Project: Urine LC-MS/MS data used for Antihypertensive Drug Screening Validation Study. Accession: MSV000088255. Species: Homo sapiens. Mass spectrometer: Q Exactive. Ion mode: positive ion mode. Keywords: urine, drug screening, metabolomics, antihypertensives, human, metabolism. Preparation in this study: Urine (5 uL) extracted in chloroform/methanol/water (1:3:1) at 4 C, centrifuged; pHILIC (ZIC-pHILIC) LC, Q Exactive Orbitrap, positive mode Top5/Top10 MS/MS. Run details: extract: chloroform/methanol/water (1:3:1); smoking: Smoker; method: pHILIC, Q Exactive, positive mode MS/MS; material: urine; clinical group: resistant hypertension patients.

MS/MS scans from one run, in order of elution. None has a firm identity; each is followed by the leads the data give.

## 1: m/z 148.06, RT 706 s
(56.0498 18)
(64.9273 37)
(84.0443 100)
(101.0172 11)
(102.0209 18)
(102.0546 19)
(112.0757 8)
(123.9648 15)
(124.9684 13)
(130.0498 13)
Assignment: By mass alone: 130.0498 C5H8NO3+, 102.0546 C4H8NO2+, 84.0443 C4H6NO+, 56.0498 C3H6N+. Commonly read as 84.0443 (glutamate or glutamine fragment), though other structures fit. No formula scored well. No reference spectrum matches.

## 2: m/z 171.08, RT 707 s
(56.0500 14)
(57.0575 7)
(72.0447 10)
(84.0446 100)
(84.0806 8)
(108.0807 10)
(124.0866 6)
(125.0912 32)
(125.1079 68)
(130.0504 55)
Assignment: By mass alone: 108.0807 C7H10N+. No formula scored well. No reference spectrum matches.

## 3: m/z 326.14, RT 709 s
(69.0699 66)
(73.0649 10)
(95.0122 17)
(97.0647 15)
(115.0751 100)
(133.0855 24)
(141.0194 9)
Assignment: By mass alone: 133.0855 C6H13O3+, 115.0751 C6H11O2+, 97.0647 C6H9O+, 73.0649 C4H9O+, 69.0699 C5H9+. Commonly read as 133.0855 (polyethylene glycol unit), though other structures fit. No formula scored well. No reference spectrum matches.

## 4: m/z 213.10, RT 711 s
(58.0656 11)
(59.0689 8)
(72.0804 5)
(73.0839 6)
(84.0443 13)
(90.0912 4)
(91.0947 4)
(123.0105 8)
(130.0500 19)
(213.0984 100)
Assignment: By mass alone: 130.0500 C5H8NO3+, 90.0912 C4H12NO+, 84.0443 C4H6NO+, 72.0804 C4H10N+, 58.0656 C3H8N+. Commonly read as 84.0443 (glutamate or glutamine fragment), though other structures fit. No formula scored well. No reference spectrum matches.

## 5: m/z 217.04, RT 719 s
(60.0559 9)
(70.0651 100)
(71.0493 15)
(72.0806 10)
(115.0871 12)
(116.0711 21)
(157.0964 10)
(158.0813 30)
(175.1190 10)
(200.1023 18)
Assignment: By mass alone: 70.0651 C4H8N+. Commonly read as 70.0651 (proline immonium), though other structures fit. No formula scored well. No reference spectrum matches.

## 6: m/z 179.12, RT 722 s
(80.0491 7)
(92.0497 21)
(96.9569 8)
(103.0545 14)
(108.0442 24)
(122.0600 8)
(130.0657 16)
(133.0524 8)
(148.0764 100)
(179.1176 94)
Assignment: By mass alone: 103.0545 C8H7+, 92.0497 C6H6N+. No formula scored well. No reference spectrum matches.

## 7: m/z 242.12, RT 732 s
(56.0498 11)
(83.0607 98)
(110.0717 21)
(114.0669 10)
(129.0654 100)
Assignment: By mass alone: 129.0654 C5H9N2O2+, 56.0498 C3H6N+. No formula scored well. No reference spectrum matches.

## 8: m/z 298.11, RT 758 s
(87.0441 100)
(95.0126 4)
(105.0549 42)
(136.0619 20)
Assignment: By mass alone: 136.0619 C5H6N5+, 105.0549 C4H9O3+, 87.0441 C4H7O2+. Commonly read as 136.0619 (protonated adenine), though other structures fit. No formula scored well. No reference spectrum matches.

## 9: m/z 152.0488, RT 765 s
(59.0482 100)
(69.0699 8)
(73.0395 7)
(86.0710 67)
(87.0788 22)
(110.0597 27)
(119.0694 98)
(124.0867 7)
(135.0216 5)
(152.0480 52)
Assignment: By mass alone: 86.0710 C3H8N3+, 73.0395 C2H5N2O+, 69.0699 C5H9+. No formula scored well. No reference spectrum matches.

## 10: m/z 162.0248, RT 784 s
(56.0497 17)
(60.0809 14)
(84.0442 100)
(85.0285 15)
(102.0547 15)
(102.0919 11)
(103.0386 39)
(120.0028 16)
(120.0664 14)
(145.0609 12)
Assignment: No formula scored well. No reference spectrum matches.

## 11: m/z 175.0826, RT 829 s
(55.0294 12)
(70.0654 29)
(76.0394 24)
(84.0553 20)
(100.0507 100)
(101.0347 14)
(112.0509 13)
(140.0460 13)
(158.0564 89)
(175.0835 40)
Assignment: By mass alone: 101.0347 C3H5N2O2+, 100.0507 C3H6N3O+, 84.0553 C3H6N3+, 76.0394 C2H6NO2+, 70.0654 C4H8N+. Commonly read as 70.0654 (proline immonium), though other structures fit. No formula scored well. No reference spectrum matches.

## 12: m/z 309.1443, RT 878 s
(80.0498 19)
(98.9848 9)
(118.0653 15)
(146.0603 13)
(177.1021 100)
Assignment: By mass alone: 118.0653 C8H8N+, 80.0498 C5H6N+. No formula scored well. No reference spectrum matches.

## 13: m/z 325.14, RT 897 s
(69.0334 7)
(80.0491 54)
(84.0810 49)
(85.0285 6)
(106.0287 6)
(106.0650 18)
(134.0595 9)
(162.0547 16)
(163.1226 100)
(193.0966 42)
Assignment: By mass alone: 163.1226 C10H15N2+, 106.0650 C7H8N+, 84.0810 C5H10N+, 80.0491 C5H6N+, 69.0334 C4H5O+. Commonly read as 84.0810 (lysine or pipecolate immonium), though other structures fit. No formula scored well. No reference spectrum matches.

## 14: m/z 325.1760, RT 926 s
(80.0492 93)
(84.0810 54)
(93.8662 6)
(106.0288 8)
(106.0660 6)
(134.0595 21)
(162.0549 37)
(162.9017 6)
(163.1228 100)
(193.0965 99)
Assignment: By mass alone: 163.1228 C10H15N2+, 84.0810 C5H10N+, 80.0492 C5H6N+. Commonly read as 84.0810 (lysine or pipecolate immonium), though other structures fit. No formula scored well. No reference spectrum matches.

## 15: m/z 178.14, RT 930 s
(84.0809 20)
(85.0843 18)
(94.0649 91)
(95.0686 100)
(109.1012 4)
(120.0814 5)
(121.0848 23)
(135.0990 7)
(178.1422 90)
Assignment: No formula scored well. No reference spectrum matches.
